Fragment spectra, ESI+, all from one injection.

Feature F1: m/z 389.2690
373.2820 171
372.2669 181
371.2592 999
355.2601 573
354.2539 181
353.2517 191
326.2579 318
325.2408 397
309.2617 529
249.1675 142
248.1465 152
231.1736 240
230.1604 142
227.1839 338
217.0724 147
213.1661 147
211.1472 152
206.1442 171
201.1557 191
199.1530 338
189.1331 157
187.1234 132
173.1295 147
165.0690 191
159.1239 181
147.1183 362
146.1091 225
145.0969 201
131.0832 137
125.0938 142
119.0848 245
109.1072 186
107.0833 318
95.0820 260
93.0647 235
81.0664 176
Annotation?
Likely formula C24H36O4 ([M+H]+, ion C24H37O4+). Much of the strong signal is not assigned to this ion. RT 241 s.

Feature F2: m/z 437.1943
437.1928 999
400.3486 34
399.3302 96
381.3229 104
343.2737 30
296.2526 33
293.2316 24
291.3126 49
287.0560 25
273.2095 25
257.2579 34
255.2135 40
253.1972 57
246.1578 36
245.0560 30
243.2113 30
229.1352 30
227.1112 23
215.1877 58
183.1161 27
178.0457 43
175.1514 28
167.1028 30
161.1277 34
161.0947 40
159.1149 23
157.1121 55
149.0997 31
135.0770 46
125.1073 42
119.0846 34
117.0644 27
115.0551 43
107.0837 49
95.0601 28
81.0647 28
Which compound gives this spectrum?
Small ions: 125.1073 C7H13N2+, 119.0846 C9H11+, 117.0644 C4H9N2O2+, 95.0601 C5H7N2+. No confident formula. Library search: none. RT 242 s.

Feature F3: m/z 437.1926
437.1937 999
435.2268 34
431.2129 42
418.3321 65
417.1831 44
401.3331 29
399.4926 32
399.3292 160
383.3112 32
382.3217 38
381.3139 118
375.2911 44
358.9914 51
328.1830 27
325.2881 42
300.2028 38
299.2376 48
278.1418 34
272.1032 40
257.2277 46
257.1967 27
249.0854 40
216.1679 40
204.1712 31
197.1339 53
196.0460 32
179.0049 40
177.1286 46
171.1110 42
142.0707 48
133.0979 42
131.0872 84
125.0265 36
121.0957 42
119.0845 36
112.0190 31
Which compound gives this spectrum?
Best ion formula, uncertain: C24H30NaO6+. This scan alone may not settle the call. RT 243 s.

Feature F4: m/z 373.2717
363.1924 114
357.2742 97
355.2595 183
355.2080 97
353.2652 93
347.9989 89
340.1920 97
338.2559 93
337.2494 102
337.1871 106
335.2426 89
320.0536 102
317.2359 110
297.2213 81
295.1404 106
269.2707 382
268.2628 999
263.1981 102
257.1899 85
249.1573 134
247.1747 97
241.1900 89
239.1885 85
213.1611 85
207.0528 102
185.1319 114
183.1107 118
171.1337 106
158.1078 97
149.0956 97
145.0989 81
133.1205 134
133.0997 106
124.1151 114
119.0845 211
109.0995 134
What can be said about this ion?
Best ion formula, uncertain: C24H37O3+. This scan alone may not settle the call. Much of the strong signal is not assigned to this ion. RT 245 s.

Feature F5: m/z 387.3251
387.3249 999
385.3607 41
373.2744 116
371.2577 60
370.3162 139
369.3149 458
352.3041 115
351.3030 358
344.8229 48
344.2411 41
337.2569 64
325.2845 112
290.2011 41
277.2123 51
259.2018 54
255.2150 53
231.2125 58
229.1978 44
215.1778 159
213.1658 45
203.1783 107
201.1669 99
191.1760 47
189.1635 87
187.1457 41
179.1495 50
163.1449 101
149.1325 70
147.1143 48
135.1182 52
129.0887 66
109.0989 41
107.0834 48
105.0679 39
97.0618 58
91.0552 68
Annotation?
Best ion formula, uncertain: C26H43O2+. RT 245 s.

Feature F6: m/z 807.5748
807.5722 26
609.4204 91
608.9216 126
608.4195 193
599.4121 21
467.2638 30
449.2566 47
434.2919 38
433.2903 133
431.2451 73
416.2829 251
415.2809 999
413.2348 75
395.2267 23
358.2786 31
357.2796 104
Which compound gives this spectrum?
Ion formula C48H80NaO8+; adduct and structure open. This scan alone may not settle the call. RT 252 s.

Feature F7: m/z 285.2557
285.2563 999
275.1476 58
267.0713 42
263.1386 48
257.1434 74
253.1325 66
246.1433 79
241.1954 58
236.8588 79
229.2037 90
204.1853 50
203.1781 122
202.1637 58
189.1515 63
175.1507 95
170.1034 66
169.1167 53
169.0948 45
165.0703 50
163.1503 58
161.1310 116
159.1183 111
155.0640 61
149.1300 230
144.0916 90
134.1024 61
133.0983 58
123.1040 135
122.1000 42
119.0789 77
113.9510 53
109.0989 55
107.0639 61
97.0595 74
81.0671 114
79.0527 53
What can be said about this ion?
Best ion formula, uncertain: C21H33+. This scan alone may not settle the call. RT 264 s.

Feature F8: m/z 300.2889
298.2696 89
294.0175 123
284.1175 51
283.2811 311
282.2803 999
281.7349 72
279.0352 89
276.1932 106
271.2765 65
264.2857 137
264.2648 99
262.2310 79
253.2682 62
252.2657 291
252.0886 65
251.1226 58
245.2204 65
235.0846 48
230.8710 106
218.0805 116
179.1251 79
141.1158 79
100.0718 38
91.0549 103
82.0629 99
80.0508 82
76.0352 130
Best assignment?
Ion formula C18H38NO2+; adduct and structure open. This scan alone may not settle the call. RT 265 s.

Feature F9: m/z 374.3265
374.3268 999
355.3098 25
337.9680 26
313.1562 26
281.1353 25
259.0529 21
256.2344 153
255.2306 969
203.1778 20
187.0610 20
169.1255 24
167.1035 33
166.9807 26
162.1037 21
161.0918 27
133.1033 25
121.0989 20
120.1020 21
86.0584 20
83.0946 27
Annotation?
Best ion formula, uncertain: C21H44NO4+. This scan alone may not settle the call. RT 269 s.
Assigned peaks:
- m/z 255.2306 C16H31O2+
- m/z 374.3268 C21H44NO4+ (precursor)

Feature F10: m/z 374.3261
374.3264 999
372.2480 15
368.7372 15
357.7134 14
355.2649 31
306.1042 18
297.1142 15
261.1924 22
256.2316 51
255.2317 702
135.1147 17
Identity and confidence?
Best ion formula, uncertain: C21H44NO4+. This scan alone may not settle the call. RT 269 s.
Assigned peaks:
- m/z 255.2317 C16H31O2+
- m/z 374.3264 C21H44NO4+ (precursor)

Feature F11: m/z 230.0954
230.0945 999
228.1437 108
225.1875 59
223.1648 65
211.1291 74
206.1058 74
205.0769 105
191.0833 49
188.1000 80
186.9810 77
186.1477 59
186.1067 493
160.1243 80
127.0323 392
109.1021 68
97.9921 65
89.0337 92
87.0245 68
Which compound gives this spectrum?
Best ion formula, uncertain: C9H16N3O2S+. RT 282 s.

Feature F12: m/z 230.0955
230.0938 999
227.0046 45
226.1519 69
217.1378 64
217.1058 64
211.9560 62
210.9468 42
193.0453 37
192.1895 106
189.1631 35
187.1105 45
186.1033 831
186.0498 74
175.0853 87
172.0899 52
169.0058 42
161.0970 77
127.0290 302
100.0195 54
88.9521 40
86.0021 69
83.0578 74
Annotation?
Ion formula C9H16N3O2S+; adduct and structure open. RT 284 s.

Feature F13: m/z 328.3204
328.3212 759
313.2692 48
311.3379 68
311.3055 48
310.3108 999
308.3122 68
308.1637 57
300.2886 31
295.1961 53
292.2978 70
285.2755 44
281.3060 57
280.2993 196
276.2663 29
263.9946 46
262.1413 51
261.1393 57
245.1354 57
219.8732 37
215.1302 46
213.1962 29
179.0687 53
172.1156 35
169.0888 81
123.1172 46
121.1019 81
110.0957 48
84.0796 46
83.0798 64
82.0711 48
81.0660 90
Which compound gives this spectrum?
Ion formula C20H42NO2+; adduct and structure open. This scan alone may not settle the call. RT 287 s.

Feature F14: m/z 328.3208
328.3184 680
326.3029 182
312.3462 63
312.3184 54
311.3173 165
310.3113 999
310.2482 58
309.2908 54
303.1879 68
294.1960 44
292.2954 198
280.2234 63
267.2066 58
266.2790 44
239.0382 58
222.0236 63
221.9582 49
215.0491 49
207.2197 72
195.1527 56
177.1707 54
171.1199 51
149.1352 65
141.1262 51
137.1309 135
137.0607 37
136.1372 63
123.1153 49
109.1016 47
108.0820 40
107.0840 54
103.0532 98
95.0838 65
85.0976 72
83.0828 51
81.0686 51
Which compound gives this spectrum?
Ion formula C20H42NO2+; adduct and structure open. This scan alone may not settle the call. RT 287 s.

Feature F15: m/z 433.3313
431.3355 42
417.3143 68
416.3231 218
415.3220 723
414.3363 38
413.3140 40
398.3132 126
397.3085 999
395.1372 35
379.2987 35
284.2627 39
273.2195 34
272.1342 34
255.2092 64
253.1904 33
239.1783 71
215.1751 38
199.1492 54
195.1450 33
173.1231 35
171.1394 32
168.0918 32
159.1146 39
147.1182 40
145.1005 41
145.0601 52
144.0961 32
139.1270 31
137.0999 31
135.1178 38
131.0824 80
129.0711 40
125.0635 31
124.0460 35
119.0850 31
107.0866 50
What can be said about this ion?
Ion formula C27H45O4+; adduct and structure open. This scan alone may not settle the call. RT 293 s.

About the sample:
Sample origin: Homo sapiens
Mass spectrometer: maXis
Method: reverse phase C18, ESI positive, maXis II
Material: feces
Extract: methanol-water (1:1)
Clinical group: healthy
Data set: twin study
Repository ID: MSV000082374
